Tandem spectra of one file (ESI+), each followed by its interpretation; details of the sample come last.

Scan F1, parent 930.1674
strong (>30%): 279.1328
medium (5-30%): 120.0856 129.1050 141.0742 [C8H13S+] 152.0722 172.1106 201.1246 203.1424 208.1535 [C9H22NO4+] 229.1645 245.1249 279.1705 279.1750 282.1397 352.1802 407.2285 422.6632 458.3650 465.2082 466.3236 480.3310 487.7394 512.2736 537.2715 560.2648 608.2994 609.3147 [C28H46N6O7P+] 624.3773 644.3522 653.2901 [C25H46N6O12P+] 722.4038 821.4423 848.8048 853.4965 870.4901 910.4997
Result: Ion formula probably C29H48KN7O17P3S+. Retention time: 5.1 min.

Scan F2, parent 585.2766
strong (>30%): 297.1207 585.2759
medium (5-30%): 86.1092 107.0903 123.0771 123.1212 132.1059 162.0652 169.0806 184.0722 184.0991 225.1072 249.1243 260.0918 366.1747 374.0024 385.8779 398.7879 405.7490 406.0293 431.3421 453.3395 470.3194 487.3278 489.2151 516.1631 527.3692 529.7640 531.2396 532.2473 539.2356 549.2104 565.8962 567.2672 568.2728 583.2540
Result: Precursor loses H2O to 567.2672, C2H6O to 539.2356. No confident formula. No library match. Retention time: 5.6 min.

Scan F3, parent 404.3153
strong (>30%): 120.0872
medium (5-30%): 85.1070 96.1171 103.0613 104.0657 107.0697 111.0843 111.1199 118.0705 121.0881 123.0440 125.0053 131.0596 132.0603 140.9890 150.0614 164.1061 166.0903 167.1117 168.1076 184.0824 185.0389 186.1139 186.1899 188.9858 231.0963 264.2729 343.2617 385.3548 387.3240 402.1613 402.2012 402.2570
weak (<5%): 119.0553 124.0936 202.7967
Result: Ion formula probably C25H42NO3+. Much of the strong signal is not assigned to this ion. Retention time: 8.9 min.

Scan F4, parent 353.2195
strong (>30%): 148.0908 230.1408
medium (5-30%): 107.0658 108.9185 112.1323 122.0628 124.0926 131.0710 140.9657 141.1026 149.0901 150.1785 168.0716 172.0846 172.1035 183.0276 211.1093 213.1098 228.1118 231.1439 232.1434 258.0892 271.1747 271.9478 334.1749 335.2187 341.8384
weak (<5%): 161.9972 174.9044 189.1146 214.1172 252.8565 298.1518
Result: Small ions: 141.1026 C7H13N2O+, 131.0710 C6H11O3+. No confident formula. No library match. Retention time: 13.3 min.

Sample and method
Organism or sample type: Mus musculus
Mass spectrometer: maXis
Extract: methanol-water (7:3)
Material: duodenum tissue
Genotype: germ free
Method: C18 reverse phase, ESI positive, maXis impact HD
Dataset: GF vs. SPF Mouse Duodenum
MassIVE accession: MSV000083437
